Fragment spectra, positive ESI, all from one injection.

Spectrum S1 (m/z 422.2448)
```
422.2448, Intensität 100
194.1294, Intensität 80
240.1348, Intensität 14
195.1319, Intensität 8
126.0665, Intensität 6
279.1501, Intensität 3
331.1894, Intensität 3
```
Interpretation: Ion formula probably C25H32N3O3+. This ion alone may not settle the call. Estimated probability 0.56. Retention 2.9 min.
Assigned peaks: 126.0665 = C5H8N3O+; 194.1294 = C10H16N3O+; 240.1348 = C11H18N3O3+; 422.2448 = C25H32N3O3+ (precursor)

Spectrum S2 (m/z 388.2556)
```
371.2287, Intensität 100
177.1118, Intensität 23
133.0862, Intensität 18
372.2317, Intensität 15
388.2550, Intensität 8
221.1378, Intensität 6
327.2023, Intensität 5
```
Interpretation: [M+NH4]+ of C16H34O9, probably Octaethylene glycol, OCCOCCOCCOCCOCCOCCOCCOCCO. Estimated probability 0.89. Retention 2.6 min.
Chance of each structure for C16H34O9 [M+NH4]+: Octaethylene glycol, OCCOCCOCCOCCOCCOCCOCCOCCO, p=89%; other, p=11%
Assigned peaks: 133.0862 = C6H13O3+ from *CCOCCOCCO; 177.1118 = C8H17O4+ from *CCOCCOCCOCCO; 327.2023 = C14H31O8+ from *OCCOCCOCCOCCOCCOCCOCCO; 371.2287 = C16H35O9+ (NH3 lost); 388.2550 = C16H38NO9+ (precursor)

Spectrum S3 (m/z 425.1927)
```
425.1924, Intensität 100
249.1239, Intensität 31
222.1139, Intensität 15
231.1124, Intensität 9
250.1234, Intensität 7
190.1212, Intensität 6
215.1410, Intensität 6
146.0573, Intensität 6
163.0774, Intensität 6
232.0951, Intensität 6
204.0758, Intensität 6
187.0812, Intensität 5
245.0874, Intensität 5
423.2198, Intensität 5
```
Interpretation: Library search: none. No formula scored well. Neutral losses: C8H13NO5 to 222.1139. Retention 2.7 min.

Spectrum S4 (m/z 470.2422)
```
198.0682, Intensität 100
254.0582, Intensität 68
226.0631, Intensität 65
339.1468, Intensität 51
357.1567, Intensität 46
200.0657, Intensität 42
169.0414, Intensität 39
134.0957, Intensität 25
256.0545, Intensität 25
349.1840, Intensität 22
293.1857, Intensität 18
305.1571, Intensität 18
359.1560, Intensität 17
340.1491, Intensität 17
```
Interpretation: Ion C23H37ClN3O5+, likely [M+H]+ of C23H36ClN3O5; structure open. Estimated probability 0.80. Retention 2.9 min.
Assigned peaks: 134.0957 = C9H12N+; 169.0414 = C9H10ClO+; 198.0682 = C10H13ClNO+; 200.0657 = C7H10N3O4+; 226.0631 = C11H13ClNO2+; 339.1468 = C17H24ClN2O3+; 357.1567 = C17H26ClN2O4+

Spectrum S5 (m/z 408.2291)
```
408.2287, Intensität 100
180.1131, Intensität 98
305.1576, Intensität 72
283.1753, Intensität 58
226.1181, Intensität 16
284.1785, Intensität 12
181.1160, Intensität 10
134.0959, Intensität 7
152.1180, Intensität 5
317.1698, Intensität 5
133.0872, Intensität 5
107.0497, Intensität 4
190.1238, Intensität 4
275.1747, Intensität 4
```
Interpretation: Ion formula C24H30N3O3+; adduct and structure open. This ion alone may not settle the call. Retention 2.8 min.

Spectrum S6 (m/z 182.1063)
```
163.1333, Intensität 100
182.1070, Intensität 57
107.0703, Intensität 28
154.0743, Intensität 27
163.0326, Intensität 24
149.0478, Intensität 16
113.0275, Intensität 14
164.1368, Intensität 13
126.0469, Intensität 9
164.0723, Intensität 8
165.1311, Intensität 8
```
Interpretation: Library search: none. No formula scored well. Neutral losses: C2H4 to 154.0743. Retention 2.8 min.

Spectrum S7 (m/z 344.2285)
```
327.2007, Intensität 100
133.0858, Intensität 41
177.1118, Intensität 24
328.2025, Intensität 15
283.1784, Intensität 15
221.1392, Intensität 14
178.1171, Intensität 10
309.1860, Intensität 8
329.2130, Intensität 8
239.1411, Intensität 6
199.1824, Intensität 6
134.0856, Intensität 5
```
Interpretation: Tentatively heptaethylene glycol, OCCOCCOCCOCCOCCOCCOCCO (C14H30O8, [M+NH4]+). This spectrum alone may not be enough to confirm it. Estimated probability 0.55. Retention 2.5 min.
Chance of each structure for C14H30O8 [M+NH4]+: heptaethylene glycol, OCCOCCOCCOCCOCCOCCOCCO, p=55%; other, p=45%
Assigned peaks: 133.0858 = C6H13O3+; 177.1118 = C8H17O4+; 327.2007 = C14H31O8+ (NH3 lost)

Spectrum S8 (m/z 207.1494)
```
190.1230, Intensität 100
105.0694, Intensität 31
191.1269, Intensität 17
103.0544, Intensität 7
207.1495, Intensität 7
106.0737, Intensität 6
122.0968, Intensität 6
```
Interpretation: Tentatively 4-amino-N-(2-phenylethyl)butanamide, NCCCC(=O)NCCc1ccccc1 (C12H18N2O, [M+H]+). Estimated probability 0.68. Retention 2.0 min.
Chance of each structure for C12H18N2O [M+H]+: 4-amino-N-(2-phenylethyl)butanamide, NCCCC(=O)NCCc1ccccc1, p=68%; other, p=32%
Assigned peaks: 103.0544 = C8H7+; 105.0694 = C8H9+; 122.0968 = C8H12N+ (C4H7NO lost); 190.1230 = C12H16NO+ (NH3 lost); 207.1495 = C12H19N2O+ (precursor)

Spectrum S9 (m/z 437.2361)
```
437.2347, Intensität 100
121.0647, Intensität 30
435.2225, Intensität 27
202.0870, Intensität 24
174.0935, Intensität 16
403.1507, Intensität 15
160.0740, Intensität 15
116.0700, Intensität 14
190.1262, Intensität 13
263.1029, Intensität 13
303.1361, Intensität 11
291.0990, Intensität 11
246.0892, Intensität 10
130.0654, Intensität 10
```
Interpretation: Ion formula probably C18H38NaO10+. This ion alone may not settle the call. Retention 2.7 min.

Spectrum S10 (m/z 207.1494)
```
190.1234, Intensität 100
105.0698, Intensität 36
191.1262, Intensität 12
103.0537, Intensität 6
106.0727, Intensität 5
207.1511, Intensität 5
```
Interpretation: Tentatively 4-amino-N-(2-phenylethyl)butanamide, NCCCC(=O)NCCc1ccccc1 (C12H18N2O, [M+H]+). Estimated probability 0.68. Retention 1.5 min.
Chance of each structure for C12H18N2O [M+H]+: 4-amino-N-(2-phenylethyl)butanamide, NCCCC(=O)NCCc1ccccc1, p=68%; other, p=32%
Assigned peaks: 103.0537 = C8H7+; 105.0698 = C8H9+; 190.1234 = C12H16NO+ (NH3 lost); 207.1511 = C12H19N2O+ (precursor)

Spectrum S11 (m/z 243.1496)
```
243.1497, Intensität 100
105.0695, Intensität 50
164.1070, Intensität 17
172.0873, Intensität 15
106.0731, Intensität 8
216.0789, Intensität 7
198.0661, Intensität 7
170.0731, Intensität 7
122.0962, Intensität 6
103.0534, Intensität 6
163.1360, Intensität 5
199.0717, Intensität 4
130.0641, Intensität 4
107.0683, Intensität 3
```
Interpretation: Ion C15H19N2O+, likely [M+H]+ of C15H18N2O; structure open. Estimated probability 0.77. Retention 2.8 min.
Assigned peaks: 103.0534 = C8H7+; 105.0695 = C8H9+; 122.0962 = C8H12N+; 130.0641 = C9H8N+; 164.1070 = C10H14NO+ (C5H5N lost); 170.0731 = C12H10O+•; 172.0873 = C12H12O+•; 243.1497 = C15H19N2O+ (precursor)

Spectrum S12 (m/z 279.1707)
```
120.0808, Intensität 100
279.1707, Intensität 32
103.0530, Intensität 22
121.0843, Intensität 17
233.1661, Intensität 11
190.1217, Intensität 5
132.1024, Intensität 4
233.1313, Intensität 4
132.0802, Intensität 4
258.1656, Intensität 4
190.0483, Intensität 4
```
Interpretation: [M+H]+ of C15H22N2O3; a weak lead is 2-[[(2S)-2-amino-3-phenylpropanoyl]amino]hexanoic acid, CCCCC(NC(=O)C(N)Cc1ccccc1)C(=O)O or something close to it. Class: Carboxylic acids and derivatives. Estimated probability 0.52. Retention 2.6 min.
Assigned peaks: 120.0808 = C8H10N+; 132.1024 = C6H14NO2+; 190.1217 = C12H16NO+ (C3H7NO2 lost); 233.1661 = C14H21N2O+ (CH2O2 lost); 279.1707 = C15H23N2O3+ (precursor)

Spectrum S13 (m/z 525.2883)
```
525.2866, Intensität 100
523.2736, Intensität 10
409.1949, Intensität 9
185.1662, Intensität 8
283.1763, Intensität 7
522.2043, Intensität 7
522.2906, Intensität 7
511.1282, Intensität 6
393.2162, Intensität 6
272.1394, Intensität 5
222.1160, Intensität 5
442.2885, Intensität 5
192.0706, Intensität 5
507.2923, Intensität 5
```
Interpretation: Ion formula C22H46NaO12+; adduct and structure open. This ion alone may not settle the call. Retention 2.7 min.

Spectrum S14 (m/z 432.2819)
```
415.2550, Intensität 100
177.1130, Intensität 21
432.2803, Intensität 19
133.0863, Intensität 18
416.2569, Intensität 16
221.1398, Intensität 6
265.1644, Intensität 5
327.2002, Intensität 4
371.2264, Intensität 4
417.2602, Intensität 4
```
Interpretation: [M+NH4]+ of C18H38O10, probably Nonaethylene glycol, OCCOCCOCCOCCOCCOCCOCCOCCOCCO. Estimated probability 0.86. Retention 2.7 min.
Chance of each structure for C18H38O10 [M+NH4]+: Nonaethylene glycol, OCCOCCOCCOCCOCCOCCOCCOCCOCCO, p=86%; other, p=14%
Assigned peaks: 133.0863 = C6H13O3+ from *CCOCCOCCO; 177.1130 = C8H17O4+ from *CCOCCOCCOCCO; 327.2002 = C14H31O8+ from *OCCOCCOCCOCCOCCOCCOCCO; 415.2550 = C18H39O10+ (NH3 lost); 432.2803 = C18H42NO10+ (precursor)

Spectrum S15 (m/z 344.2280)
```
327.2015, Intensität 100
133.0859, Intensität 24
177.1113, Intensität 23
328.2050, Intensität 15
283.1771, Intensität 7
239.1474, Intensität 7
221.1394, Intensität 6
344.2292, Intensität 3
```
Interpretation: [M+NH4]+ of C14H30O8, probably heptaethylene glycol, OCCOCCOCCOCCOCCOCCOCCO. Estimated probability 0.72. Retention 2.0 min.
Chance of each structure for C14H30O8 [M+NH4]+: heptaethylene glycol, OCCOCCOCCOCCOCCOCCOCCO, p=72%; other, p=28%
Assigned peaks: 133.0859 = C6H13O3+ from *CCOCCOCCO; 177.1113 = C8H17O4+ from *CCOCCOCCOCCO; 239.1474 = C10H23O6+ from *OCCOCCOCCOCCOCCO; 327.2015 = C14H31O8+ (NH3 lost); 344.2292 = C14H34NO8+ (precursor)

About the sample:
Species: Cyanobacteria
Mass spectrometer: maXis
Title: Cyanobacteria Plate 32 33 34
